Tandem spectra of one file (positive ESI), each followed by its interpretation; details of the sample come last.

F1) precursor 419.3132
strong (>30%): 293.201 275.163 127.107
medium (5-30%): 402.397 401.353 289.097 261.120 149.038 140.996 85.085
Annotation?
Tentative composition C26H43O4+. Eluted at 80.7 min.

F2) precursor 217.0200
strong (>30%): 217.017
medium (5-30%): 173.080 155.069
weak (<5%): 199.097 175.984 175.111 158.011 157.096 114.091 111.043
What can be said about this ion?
No annotation. Eluted at 80.8 min.

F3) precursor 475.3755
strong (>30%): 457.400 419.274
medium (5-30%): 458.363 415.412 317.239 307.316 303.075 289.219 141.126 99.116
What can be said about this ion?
Small ions: 141.126 C9H17O+, 99.116 C7H15+. Eluted at 80.9 min.

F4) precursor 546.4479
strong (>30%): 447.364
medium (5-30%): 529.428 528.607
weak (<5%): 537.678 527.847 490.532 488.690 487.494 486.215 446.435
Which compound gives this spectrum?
Tentative composition C34H60NO4+. Eluted at 81.2 min.

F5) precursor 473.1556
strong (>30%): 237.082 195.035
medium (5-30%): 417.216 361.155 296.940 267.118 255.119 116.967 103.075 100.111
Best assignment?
Small ions: 103.075 C5H11O2+, 100.111 C6H14N+. Eluted at 81.2 min.

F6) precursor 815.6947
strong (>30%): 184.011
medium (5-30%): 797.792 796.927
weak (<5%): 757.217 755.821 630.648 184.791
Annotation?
Tentative composition C47H96N2O6P+. A better scan would help confirm this. Eluted at 81.2 min.

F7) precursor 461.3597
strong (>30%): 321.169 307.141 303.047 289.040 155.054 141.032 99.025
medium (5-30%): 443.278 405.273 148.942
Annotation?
Ion formula C29H49O4+; adduct and structure open. A better scan would help confirm this. Much of the strong signal is not assigned to this ion. Eluted at 81.3 min.

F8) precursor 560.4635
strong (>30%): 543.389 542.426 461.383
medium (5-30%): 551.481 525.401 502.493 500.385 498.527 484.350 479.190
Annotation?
Tentative composition C35H62NO4+. A better scan would help confirm this. Eluted at 81.3 min.

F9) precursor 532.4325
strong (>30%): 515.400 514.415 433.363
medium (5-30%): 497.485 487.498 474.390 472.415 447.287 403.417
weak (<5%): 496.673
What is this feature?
Tentative composition C33H58NO4+. Eluted at 81.4 min.

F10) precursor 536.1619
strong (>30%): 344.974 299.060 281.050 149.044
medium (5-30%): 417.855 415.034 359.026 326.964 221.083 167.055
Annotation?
Small ions: 149.044 C5H9O5+. Eluted at 81.5 min.

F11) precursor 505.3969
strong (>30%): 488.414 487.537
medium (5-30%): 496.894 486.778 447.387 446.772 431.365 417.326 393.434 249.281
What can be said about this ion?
Tentative composition C30H53N2O4+. A better scan would help confirm this. Much of the strong signal is not assigned to this ion. Eluted at 81.7 min.

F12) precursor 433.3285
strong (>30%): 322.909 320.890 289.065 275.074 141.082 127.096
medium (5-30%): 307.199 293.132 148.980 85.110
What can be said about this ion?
Tentative composition C27H45O4+. Another ion of the same compound would help confirm this. Much of the strong signal is not assigned to this ion. Eluted at 81.7 min.

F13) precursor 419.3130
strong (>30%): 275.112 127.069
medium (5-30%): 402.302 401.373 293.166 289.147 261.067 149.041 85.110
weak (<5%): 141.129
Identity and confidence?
Tentative composition C26H43O4+. A better scan would help confirm this. Much of the strong signal is not assigned to this ion. Eluted at 81.7 min.

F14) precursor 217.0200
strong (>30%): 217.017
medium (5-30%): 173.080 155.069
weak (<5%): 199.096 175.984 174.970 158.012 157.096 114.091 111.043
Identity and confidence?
No annotation. Eluted at 81.8 min.

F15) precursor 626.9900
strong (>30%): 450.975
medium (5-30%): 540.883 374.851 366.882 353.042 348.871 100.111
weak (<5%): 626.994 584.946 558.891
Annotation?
Reads as inorganic or metal-containing ion. (p = 0.80). Eluted at 82.0 min.

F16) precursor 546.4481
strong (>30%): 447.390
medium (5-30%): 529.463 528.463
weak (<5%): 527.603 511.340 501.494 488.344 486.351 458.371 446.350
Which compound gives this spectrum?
Tentative composition C34H60NO4+. A better scan would help confirm this. Eluted at 82.2 min.

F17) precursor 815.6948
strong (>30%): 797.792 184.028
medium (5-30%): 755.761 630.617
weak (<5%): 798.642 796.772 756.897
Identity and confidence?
Probably SM 42:1;O2, C47H95N2O6P, as [M+H]+. A better scan would help confirm this. (p = 0.74). Eluted at 82.2 min.
Fragment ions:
184.028 C8H9O3P+•
630.617 C42H80NO2+ (C5H16NO4P lost)

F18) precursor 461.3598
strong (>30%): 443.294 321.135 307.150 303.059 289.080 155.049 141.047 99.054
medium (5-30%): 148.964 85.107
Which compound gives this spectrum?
Tentative composition C29H49O4+. A better scan would help confirm this. Much of the strong signal is not assigned to this ion. Eluted at 82.3 min.

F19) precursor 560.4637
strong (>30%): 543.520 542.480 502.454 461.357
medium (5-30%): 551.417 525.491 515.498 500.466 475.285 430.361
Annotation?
Tentative composition C35H62NO4+. A better scan would help confirm this. Much of the strong signal is not assigned to this ion. Eluted at 82.3 min.

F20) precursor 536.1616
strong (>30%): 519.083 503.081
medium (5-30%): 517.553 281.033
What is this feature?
Reads as siloxane background ion. A better scan would help confirm this. (p = 0.93). Eluted at 82.5 min.

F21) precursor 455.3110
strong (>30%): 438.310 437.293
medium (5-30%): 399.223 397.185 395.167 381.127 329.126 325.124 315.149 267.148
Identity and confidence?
Tentative composition C27H44NaO4+. A better scan would help confirm this. Eluted at 82.6 min.

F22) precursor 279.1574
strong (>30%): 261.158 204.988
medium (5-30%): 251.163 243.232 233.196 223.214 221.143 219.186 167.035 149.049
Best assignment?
Ion formula C16H23O4+; adduct and structure open. A better scan would help confirm this. Much of the strong signal is not assigned to this ion. Eluted at 82.7 min.

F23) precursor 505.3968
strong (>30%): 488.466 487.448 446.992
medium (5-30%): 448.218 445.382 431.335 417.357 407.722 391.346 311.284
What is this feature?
Tentative composition C30H53N2O4+. A better scan would help confirm this. Much of the strong signal is not assigned to this ion. Eluted at 82.7 min.

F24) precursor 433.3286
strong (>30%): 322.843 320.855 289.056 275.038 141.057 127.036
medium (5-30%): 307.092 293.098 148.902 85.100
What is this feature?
Tentative composition C27H45O4+. A better scan would help confirm this. Much of the strong signal is not assigned to this ion. Eluted at 82.7 min.

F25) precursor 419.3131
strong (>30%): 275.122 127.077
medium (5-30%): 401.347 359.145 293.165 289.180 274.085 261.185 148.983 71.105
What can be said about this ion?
Tentative composition C26H43O4+. A better scan would help confirm this. Much of the strong signal is not assigned to this ion. Eluted at 82.7 min.

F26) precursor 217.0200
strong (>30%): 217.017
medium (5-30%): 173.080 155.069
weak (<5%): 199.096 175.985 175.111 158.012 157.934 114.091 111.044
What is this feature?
Unknown. Eluted at 82.8 min.

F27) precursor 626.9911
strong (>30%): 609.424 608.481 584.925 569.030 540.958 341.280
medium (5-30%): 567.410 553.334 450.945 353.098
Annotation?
Reads as inorganic or metal-containing ion. A better scan would help confirm this. (p = 0.78). Eluted at 83.0 min.

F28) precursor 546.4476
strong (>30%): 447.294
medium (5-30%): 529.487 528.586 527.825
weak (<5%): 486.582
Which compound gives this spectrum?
Tentative composition C34H60NO4+. A better scan would help confirm this. Much of the strong signal is not assigned to this ion. Eluted at 83.2 min.

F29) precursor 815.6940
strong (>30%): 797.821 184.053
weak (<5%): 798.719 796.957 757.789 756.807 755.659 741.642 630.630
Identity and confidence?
Tentative composition C47H96N2O6P+. A better scan would help confirm this. Eluted at 83.3 min.

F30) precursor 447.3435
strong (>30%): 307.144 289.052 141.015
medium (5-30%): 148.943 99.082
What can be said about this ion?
Tentative composition C28H47O4+. A better scan would help confirm this. Much of the strong signal is not assigned to this ion. Eluted at 83.3 min.

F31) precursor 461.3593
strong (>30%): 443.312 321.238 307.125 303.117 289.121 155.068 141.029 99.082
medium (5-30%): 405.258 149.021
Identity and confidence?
Ion formula C29H49O4+; adduct and structure open. A better scan would help confirm this. Much of the strong signal is not assigned to this ion. Eluted at 83.3 min.

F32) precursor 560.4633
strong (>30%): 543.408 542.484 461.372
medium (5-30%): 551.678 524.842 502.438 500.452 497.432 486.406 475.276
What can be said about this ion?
Tentative composition C35H62NO4+. A better scan would help confirm this. Eluted at 83.4 min.

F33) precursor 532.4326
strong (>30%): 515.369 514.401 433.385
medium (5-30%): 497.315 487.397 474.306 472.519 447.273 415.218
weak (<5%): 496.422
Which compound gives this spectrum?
Tentative composition C33H58NO4+. A better scan would help confirm this. Eluted at 83.4 min.

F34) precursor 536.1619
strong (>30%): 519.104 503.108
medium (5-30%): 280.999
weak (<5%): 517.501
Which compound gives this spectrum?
Reads as siloxane background ion. A better scan would help confirm this. (p = 0.93). Eluted at 83.5 min.

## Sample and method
Organism: Mus musculus
Acquired on: LTQ Orbitrap Velos
Time: 2 days
Treatment: mock infection (PBS)
Method: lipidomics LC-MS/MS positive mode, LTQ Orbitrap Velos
Material: lung
Project: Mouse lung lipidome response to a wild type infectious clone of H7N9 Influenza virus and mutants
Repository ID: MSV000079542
